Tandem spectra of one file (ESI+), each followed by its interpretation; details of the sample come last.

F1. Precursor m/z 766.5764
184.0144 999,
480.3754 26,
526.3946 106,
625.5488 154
Ion formula probably C44H81NO7P+. Confidence 0.74. RT 20.1 min.

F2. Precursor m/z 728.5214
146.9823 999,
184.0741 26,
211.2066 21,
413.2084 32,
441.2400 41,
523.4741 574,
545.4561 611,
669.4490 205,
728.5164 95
Likely formula C38H76NO8P ([M+Na]+, ion C38H76NNaO8P+). Confidence 0.90. RT 18.7 min.
Fragment ions: 728.5164 precursor; 669.4490 C35H67NaO8P+ loss of C3H9N; 523.4741 C33H63O4+; 441.2400 C21H39NaO6P+; 146.9823 C2H5NaO4P+

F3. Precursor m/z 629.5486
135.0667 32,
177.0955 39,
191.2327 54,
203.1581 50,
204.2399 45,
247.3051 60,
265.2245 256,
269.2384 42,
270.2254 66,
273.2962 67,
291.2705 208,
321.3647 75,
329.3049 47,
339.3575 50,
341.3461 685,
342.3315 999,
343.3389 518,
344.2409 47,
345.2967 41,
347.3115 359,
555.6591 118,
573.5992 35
Ion formula C41H73O4+; adduct and structure open. A better scan would help confirm this. RT 17.7 min.

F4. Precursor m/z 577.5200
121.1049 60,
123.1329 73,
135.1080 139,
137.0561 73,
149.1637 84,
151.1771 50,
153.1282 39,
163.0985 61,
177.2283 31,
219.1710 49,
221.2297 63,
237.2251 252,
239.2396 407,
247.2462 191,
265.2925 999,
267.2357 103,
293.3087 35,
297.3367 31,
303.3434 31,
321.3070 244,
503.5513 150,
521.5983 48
Ion formula C37H69O4+; adduct and structure open. A better scan would help confirm this. Some main peaks are unassigned, so the spectrum may be mixed. RT 17.4 min.

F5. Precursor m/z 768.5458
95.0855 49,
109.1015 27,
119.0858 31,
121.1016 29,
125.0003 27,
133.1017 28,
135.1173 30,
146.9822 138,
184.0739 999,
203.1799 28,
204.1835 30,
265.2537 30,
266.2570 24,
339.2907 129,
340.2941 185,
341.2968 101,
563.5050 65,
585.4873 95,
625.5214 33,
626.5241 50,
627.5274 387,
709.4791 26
Ion formula probably C43H77NO8P+. Class: Glycerophospholipids. What was isolated is the M+2 isotope of that ion. Confidence 0.89. RT 19.8 min.

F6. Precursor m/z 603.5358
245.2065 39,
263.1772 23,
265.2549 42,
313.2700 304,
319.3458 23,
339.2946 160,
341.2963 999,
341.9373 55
Ion formula C39H71O4+; adduct and structure open. A better scan would help confirm this. Some main peaks are unassigned, so the spectrum may be mixed. RT 18.0 min.

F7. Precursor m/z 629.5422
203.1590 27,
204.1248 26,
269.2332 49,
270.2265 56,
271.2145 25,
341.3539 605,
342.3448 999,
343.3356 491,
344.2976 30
Ion formula C41H71O4+; adduct and structure open. What was isolated is the M+2 isotope of that ion. RT 17.4 min.

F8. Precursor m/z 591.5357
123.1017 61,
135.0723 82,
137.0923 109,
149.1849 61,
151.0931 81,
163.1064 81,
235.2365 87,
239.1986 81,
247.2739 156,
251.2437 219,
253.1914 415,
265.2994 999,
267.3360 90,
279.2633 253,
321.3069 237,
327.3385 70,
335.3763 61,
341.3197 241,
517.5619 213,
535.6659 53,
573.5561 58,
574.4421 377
Ion formula C38H71O4+; adduct and structure open. A better scan would help confirm this. Some main peaks are unassigned, so the spectrum may be mixed. RT 18.1 min.

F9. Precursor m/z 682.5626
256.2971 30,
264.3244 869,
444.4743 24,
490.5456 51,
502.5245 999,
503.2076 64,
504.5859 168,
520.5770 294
Ion formula C40H76NO7+; adduct and structure open. A better scan would help confirm this. Some main peaks are unassigned, so the spectrum may be mixed. RT 19.7 min.

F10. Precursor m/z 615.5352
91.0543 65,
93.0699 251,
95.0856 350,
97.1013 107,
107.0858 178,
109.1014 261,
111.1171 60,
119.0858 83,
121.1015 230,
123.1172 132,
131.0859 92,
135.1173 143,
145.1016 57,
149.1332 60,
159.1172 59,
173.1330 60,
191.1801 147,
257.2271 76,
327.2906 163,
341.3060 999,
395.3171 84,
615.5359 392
Ion formula probably C40H71O4+. Confidence 0.87. RT 18.0 min.
Fragment ions: 615.5359 precursor; 395.3171 C24H43O4+; 341.3060 C21H41O3+; 327.2906 C20H39O3+; 257.2271 C19H29+; 191.1801 C14H23+; 173.1330 C13H17+; 159.1172 C12H15+; 149.1332 C11H17+; 145.1016 C11H13+; 135.1173 C10H15+; 131.0859 C10H11+; 123.1172 C9H15+; 121.1015 C9H13+; 119.0858 C9H11+; 111.1171 C8H15+; 109.1014 C8H13+; 107.0858 C8H11+; 97.1013 C7H13+; 95.0856 C7H11+; 93.0699 C7H9+; 91.0543 C7H7+

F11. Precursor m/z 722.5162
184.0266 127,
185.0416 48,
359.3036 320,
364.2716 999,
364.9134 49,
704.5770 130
Ion formula C41H73NO7P+; adduct and structure open. A better scan would help confirm this. RT 19.4 min.

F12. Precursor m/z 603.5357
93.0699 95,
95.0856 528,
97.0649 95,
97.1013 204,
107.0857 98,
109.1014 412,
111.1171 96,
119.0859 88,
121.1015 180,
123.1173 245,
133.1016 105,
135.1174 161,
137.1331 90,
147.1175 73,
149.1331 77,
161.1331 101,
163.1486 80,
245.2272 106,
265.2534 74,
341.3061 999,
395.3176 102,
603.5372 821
Ion formula probably C39H71O4+. RT 18.4 min.
Fragment ions: 603.5372 precursor; 395.3176 C24H43O4+; 341.3061 C21H41O3+; 265.2534 C18H33O+; 245.2272 C18H29+; 163.1486 C12H19+; 161.1331 C12H17+; 149.1331 C11H17+; 147.1175 C11H15+; 137.1331 C10H17+; 135.1174 C10H15+; 133.1016 C10H13+; 123.1173 C9H15+; 121.1015 C9H13+; 119.0859 C9H11+; 111.1171 C8H15+; 109.1014 C8H13+; 107.0857 C8H11+; 97.1013 C7H13+; 97.0649 C6H9O+; 95.0856 C7H11+; 93.0699 C7H9+

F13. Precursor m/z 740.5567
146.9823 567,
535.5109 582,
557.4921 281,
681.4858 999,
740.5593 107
A weak lead: PC O-32:1, C40H80NO7P, [M+Na]+. Confidence 0.55. RT 20.3 min.
Fragment ions: 740.5593 precursor; 681.4858 C37H71NaO7P+ loss of C3H9N; 557.4921 C35H66NaO3+; 535.5109 C35H67O3+; 146.9823 C2H5NaO4P+

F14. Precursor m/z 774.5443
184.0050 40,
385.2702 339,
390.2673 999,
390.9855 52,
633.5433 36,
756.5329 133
Ion formula C45H77NO7P+; adduct and structure open. A better scan would help confirm this. RT 20.3 min.

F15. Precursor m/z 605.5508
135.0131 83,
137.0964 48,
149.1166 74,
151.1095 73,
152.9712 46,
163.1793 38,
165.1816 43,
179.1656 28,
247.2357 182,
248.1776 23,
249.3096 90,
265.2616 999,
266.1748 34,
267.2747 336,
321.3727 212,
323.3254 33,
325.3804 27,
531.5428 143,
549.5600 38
Ion formula C39H73O4+; adduct and structure open. A better scan would help confirm this. Some main peaks are unassigned, so the spectrum may be mixed. RT 19.2 min.

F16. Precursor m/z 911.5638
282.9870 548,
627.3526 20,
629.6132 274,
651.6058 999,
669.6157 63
Ion formula probably C47H85NaO13P+. A better scan would help confirm this. Confidence 0.73. RT 18.4 min.
Fragment ions: 669.6157 C43H82NaO3+; 651.6058 C43H80NaO2+

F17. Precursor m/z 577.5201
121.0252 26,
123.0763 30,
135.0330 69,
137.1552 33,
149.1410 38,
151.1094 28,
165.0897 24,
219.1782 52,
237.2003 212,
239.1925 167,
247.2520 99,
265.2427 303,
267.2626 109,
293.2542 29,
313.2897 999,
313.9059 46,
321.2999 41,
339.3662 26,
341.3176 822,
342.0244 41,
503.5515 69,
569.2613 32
Ion formula C37H69O4+; adduct and structure open. A better scan would help confirm this. Some main peaks are unassigned, so the spectrum may be mixed. RT 17.9 min.

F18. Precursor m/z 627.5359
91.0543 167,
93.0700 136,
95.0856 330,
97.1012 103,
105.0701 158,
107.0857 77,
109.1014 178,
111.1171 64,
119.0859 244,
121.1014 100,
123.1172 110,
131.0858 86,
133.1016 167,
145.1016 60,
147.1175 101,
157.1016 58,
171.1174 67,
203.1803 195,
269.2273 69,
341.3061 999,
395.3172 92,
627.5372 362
Ion formula probably C41H71O4+. RT 17.8 min.
Fragment ions: 627.5372 precursor; 395.3172 C24H43O4+; 341.3061 C21H41O3+; 269.2273 C20H29+; 203.1803 C15H23+; 171.1174 C13H15+; 157.1016 C12H13+; 147.1175 C11H15+; 145.1016 C11H13+; 133.1016 C10H13+; 131.0858 C10H11+; 123.1172 C9H15+; 121.1014 C9H13+; 119.0859 C9H11+; 111.1171 C8H15+; 109.1014 C8H13+; 107.0857 C8H11+; 105.0701 C8H9+; 97.1012 C7H13+; 95.0856 C7H11+; 93.0700 C7H9+; 91.0543 C7H7+

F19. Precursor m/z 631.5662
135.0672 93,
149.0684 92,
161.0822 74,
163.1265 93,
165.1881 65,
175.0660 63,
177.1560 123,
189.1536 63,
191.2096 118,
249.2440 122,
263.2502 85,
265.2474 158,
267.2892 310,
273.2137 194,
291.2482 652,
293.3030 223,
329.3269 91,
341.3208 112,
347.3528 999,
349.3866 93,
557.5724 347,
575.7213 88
Ion formula C41H75O4+; adduct and structure open. A better scan would help confirm this. Some main peaks are unassigned, so the spectrum may be mixed. RT 19.3 min.

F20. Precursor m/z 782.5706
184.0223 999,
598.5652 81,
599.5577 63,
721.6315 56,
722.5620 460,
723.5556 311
Ion formula probably C44H81NO8P+. RT 19.4 min.

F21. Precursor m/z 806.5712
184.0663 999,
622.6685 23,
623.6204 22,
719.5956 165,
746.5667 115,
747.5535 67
Ion formula C46H81NO8P+; adduct and structure open. Class: Glycerophospholipids. A better scan would help confirm this. Confidence 0.93. RT 18.6 min.

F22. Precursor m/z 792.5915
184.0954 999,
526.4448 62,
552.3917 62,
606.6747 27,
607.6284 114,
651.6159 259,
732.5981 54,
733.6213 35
Ion formula probably C46H83NO7P+. RT 20.4 min.

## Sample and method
Species: Homo sapiens
MS platform: LTQ Orbitrap Velos
Run details: material: cultured cells (lipid extract); method: positive ion mode lipidomics, LC-MS/MS; strain: HEK293T cell line; genotype: ZIKV NS4B expression
Dataset: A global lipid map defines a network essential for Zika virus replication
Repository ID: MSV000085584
